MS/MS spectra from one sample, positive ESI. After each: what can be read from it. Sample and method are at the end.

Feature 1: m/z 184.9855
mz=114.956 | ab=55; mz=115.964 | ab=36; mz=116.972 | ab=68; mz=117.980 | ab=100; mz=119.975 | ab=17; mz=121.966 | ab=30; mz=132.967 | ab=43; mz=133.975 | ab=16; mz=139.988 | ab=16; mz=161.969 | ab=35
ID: Reads as inorganic or metal-containing ion. Observed at 372 s.

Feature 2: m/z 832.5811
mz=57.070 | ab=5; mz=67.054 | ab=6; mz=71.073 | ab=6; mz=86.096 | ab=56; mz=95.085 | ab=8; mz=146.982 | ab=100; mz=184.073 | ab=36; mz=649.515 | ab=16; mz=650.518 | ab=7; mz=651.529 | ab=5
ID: C46H84NNaO8P+; most likely C46H84NO8P as [M+Na]+. No structure assigned. Observed at 378 s.
Annotated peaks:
  m/z 57.070 C4H9+
  m/z 67.054 C5H7+
  m/z 86.096 C5H12N+
  m/z 95.085 C7H11+
  m/z 146.982 C2H5NaO4P+

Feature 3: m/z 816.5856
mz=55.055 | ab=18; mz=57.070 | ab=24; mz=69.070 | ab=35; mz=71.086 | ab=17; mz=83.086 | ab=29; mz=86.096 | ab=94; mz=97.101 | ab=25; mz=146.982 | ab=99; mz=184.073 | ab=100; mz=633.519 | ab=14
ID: Ion formula probably C46H84NNaO7P+. Likely class: Glycerophospholipids. Observed at 379 s.
Annotated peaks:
  m/z 55.055 C4H7+
  m/z 57.070 C4H9+
  m/z 69.070 C5H9+
  m/z 71.086 C5H11+
  m/z 83.086 C6H11+
  m/z 86.096 C5H12N+
  m/z 97.101 C7H13+
  m/z 146.982 C2H5NaO4P+

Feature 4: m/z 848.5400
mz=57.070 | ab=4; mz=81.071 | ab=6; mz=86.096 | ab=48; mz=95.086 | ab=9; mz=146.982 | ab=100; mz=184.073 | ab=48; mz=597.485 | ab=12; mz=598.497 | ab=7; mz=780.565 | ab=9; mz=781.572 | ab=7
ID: Ion formula probably C45H80NNaO10P+. This ion alone may not settle the call. Observed at 381 s.
Annotated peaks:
  m/z 81.071 C6H9+
  m/z 86.096 C5H12N+
  m/z 95.086 C7H11+
  m/z 146.982 C2H5NaO4P+

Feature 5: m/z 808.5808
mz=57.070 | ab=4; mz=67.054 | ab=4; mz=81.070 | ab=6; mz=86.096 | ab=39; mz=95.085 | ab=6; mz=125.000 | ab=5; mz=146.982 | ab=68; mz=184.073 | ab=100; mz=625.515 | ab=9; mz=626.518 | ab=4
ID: Ion formula probably C44H84NNaO8P+. Observed at 384 s.
Annotated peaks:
  m/z 67.054 C5H7+
  m/z 81.070 C6H9+
  m/z 86.096 C5H12N+
  m/z 95.085 C7H11+
  m/z 146.982 C2H5NaO4P+

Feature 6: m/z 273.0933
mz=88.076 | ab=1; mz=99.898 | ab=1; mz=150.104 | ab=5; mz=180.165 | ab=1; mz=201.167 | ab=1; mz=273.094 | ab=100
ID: Ion formula probably C10H18NaO7+. This ion alone may not settle the call. Observed at 384 s.

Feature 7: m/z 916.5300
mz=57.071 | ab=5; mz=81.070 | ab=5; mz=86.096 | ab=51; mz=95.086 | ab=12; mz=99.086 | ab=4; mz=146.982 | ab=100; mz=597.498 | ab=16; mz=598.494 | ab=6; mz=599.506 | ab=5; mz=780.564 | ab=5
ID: Fragments with one fitting formula: 95.086 C7H11+, 86.096 C5H12N+, 81.070 C6H9+, 57.071 C4H9+. Possible markers: 86.096 (leucine or isoleucine immonium). Observed at 385 s.

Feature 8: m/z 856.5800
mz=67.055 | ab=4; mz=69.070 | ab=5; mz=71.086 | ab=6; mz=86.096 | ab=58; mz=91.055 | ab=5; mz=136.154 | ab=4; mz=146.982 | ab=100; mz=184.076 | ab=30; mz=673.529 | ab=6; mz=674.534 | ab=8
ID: Likely the lipid PC 40:6 (C48H84NO8P, [M+Na]+). Observed at 386 s.
Annotated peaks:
  m/z 67.055 C5H7+
  m/z 69.070 C5H9+
  m/z 71.086 C5H11+
  m/z 86.096 C5H12N+
  m/z 91.055 C7H7+
  m/z 146.982 C2H5NaO4P+
  m/z 184.076 C12H10NO+

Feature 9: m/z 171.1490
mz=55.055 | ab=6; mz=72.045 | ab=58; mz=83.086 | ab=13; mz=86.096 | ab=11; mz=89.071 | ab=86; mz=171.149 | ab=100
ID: C9H19N2O+; most likely C9H18N2O as [M+H]+. No structure assigned. Observed at 387 s.
Annotated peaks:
  m/z 55.055 C4H7+
  m/z 72.045 C3H6NO+ (C6H13N lost)
  m/z 83.086 C6H11+ (C3H8N2O lost)
  m/z 86.096 C5H12N+ (C4H7NO lost)
  m/z 89.071 C3H9N2O+ (C6H10 lost)
  m/z 171.149 precursor
Chance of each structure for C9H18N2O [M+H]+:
  28% 3-Cyclohexyl-1,1-dimethylurea, CN(C)C(=O)NC1CCCCC1
  72% not listed

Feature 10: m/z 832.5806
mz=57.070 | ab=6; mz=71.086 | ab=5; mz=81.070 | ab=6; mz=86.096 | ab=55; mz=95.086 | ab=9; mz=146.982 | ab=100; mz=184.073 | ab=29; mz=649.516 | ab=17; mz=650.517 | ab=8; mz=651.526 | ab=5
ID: C46H84NNaO8P+; most likely C46H84NO8P as [M+Na]+. No structure assigned. Likely class: Glycerophospholipids. Observed at 388 s.
Annotated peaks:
  m/z 57.070 C4H9+
  m/z 71.086 C5H11+
  m/z 81.070 C6H9+
  m/z 86.096 C5H12N+
  m/z 95.086 C7H11+
  m/z 146.982 C2H5NaO4P+

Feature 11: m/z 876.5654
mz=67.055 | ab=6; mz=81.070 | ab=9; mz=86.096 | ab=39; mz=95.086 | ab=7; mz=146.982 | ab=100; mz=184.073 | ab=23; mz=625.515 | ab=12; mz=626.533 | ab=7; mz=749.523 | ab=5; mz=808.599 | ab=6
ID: Fragments with one fitting formula: 95.086 C7H11+, 86.096 C5H12N+, 81.070 C6H9+, 67.055 C5H7+. Observed at 388 s.

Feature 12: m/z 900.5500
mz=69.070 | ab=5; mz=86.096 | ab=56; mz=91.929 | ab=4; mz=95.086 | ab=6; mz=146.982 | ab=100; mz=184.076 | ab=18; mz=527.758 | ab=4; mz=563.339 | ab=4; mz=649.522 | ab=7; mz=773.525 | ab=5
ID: Fragments with one fitting formula: 95.086 C7H11+, 86.096 C5H12N+. Observed at 388 s.

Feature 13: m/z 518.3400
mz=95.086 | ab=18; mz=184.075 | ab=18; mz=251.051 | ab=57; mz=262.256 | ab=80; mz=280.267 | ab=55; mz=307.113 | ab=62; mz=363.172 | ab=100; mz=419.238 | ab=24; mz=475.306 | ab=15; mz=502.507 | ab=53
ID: Ion formula probably C30H49NO4P+. A better scan would help confirm this. Much of the strong signal is not assigned to this ion. Observed at 391 s.

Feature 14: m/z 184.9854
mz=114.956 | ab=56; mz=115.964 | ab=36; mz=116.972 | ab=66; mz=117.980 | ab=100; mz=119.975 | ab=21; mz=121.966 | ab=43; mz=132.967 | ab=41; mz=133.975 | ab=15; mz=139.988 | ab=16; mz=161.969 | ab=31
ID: Reads as inorganic or metal-containing ion. Observed at 393 s.

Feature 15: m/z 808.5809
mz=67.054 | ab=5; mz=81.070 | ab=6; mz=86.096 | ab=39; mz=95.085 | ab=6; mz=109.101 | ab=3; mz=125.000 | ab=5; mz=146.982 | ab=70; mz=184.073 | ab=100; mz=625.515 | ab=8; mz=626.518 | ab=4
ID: Ion formula probably C44H84NNaO8P+. Observed at 394 s.
Annotated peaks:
  m/z 67.054 C5H7+
  m/z 81.070 C6H9+
  m/z 86.096 C5H12N+
  m/z 95.085 C7H11+
  m/z 146.982 C2H5NaO4P+

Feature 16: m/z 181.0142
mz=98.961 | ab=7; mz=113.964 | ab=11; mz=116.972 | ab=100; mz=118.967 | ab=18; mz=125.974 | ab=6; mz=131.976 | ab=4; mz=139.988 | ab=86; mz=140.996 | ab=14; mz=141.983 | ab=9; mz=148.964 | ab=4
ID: Reads as inorganic or metal-containing ion. Observed at 397 s.

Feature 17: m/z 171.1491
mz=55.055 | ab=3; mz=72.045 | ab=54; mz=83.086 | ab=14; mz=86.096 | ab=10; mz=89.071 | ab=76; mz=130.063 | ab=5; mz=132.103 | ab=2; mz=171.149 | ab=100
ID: C9H19N2O+; most likely C9H18N2O as [M+H]+. No structure assigned. Observed at 397 s.
Annotated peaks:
  m/z 72.045 C3H6NO+ (C6H13N lost)
  m/z 83.086 C6H11+ (C3H8N2O lost)
  m/z 86.096 C5H12N+ (C4H7NO lost)
  m/z 89.071 C3H9N2O+ (C6H10 lost)
  m/z 171.149 precursor
Chance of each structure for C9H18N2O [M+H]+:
  27% 3-Cyclohexyl-1,1-dimethylurea, CN(C)C(=O)NC1CCCCC1
  73% not listed

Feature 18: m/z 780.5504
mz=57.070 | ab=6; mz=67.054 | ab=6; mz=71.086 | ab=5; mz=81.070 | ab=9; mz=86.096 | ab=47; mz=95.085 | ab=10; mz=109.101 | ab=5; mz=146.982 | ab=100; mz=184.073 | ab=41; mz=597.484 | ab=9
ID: Ion formula probably C44H79NO8P+. Much of the strong signal is not assigned to this ion. Observed at 397 s.

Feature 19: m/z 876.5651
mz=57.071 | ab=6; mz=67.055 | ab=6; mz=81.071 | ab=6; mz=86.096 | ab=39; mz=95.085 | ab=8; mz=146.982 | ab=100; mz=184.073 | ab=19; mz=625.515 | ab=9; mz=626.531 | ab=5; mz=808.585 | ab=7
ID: Fragments with one fitting formula: 95.085 C7H11+, 86.096 C5H12N+, 81.071 C6H9+, 67.055 C5H7+, 57.071 C4H9+. Observed at 399 s.

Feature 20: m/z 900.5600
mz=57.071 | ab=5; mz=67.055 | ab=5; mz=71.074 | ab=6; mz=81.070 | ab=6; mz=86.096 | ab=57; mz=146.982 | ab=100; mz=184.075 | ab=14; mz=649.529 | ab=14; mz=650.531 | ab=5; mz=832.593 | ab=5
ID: Fragments with one fitting formula: 86.096 C5H12N+, 81.070 C6H9+. Observed at 399 s.

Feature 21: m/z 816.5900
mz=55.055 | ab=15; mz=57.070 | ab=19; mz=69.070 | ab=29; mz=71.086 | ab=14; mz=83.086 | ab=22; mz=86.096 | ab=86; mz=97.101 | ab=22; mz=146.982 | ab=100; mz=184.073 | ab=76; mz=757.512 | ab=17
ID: Ion formula probably C48H83NO7P+. This ion alone may not settle the call. Observed at 400 s.
Annotated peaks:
  m/z 55.055 C4H7+
  m/z 57.070 C4H9+
  m/z 69.070 C5H9+
  m/z 71.086 C5H11+
  m/z 83.086 C6H11+
  m/z 86.096 C5H12N+
  m/z 97.101 C7H13+
  m/z 184.073 C5H15NO4P+
  m/z 757.512 C45H74O7P+ (C3H9N lost)

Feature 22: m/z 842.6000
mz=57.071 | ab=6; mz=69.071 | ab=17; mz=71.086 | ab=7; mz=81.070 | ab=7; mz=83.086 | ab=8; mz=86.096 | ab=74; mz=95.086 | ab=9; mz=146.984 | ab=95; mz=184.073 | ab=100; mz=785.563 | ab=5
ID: Fragments with one fitting formula: 95.086 C7H11+, 86.096 C5H12N+, 83.086 C6H11+, 81.070 C6H9+, 71.086 C5H11+, 69.071 C5H9+, 57.071 C4H9+. Observed at 401 s.

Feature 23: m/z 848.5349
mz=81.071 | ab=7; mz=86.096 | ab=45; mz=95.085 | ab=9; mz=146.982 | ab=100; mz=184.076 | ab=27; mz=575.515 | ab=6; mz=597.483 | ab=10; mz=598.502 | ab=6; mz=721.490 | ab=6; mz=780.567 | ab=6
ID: Fragments with one fitting formula: 95.085 C7H11+, 86.096 C5H12N+, 81.071 C6H9+. Observed at 402 s.

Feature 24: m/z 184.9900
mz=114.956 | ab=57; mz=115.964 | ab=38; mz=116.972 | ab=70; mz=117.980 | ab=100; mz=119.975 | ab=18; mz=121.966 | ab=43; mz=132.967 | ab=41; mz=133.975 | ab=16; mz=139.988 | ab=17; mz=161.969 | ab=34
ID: Reads as inorganic or metal-containing ion. Observed at 403 s.

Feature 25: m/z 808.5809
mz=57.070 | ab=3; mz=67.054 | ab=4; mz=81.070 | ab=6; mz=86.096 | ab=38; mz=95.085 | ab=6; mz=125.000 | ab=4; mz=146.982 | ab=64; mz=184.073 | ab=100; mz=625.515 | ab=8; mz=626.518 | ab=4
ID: Ion formula probably C44H84NNaO8P+. Observed at 404 s.
Annotated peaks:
  m/z 81.070 C6H9+
  m/z 86.096 C5H12N+
  m/z 95.085 C7H11+
  m/z 146.982 C2H5NaO4P+

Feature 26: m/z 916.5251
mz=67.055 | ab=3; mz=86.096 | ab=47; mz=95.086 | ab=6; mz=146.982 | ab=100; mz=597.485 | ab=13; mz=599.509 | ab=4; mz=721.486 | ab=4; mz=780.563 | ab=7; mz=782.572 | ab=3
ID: Fragments with one fitting formula: 95.086 C7H11+, 86.096 C5H12N+. Possible markers: 86.096 (leucine or isoleucine immonium). Observed at 406 s.

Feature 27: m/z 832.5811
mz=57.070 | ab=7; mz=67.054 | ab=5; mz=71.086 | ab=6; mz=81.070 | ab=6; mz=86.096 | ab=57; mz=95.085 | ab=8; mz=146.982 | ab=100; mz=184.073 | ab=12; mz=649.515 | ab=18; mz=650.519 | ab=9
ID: C46H84NNaO8P+; most likely C46H84NO8P as [M+Na]+. No structure assigned. Likely class: Glycerophospholipids. Observed at 409 s.
Annotated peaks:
  m/z 57.070 C4H9+
  m/z 67.054 C5H7+
  m/z 71.086 C5H11+
  m/z 81.070 C6H9+
  m/z 86.096 C5H12N+
  m/z 95.085 C7H11+
  m/z 146.982 C2H5NaO4P+

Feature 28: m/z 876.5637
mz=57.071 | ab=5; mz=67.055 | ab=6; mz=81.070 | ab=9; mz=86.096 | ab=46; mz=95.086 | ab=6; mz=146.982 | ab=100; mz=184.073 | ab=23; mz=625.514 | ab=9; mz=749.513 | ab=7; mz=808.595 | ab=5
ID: Fragments with one fitting formula: 95.086 C7H11+, 86.096 C5H12N+, 81.070 C6H9+, 67.055 C5H7+, 57.071 C4H9+. Observed at 410 s.

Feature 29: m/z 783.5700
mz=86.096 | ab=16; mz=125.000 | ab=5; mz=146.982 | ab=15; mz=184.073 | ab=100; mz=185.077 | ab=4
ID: Ion formula probably C42H82NNaO8P+. The selected precursor is its M+1 isotope peak. Observed at 415 s.

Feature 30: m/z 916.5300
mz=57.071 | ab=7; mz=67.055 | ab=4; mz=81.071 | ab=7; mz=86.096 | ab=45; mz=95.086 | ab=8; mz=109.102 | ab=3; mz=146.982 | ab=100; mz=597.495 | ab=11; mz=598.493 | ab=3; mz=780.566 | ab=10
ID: Fragments with one fitting formula: 95.086 C7H11+, 86.096 C5H12N+, 81.071 C6H9+, 57.071 C4H9+. Observed at 417 s.

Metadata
Species: Homo sapiens
Acquired on: Q Exactive
Study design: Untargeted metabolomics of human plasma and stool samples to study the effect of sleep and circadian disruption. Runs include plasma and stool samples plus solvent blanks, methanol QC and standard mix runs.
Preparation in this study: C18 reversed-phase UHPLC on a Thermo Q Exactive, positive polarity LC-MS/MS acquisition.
Method: C18 RP-UHPLC, positive mode, Q Exactive
Material: blood plasma
Project: ONR HumanStudy
Keywords: Sleep
Accession: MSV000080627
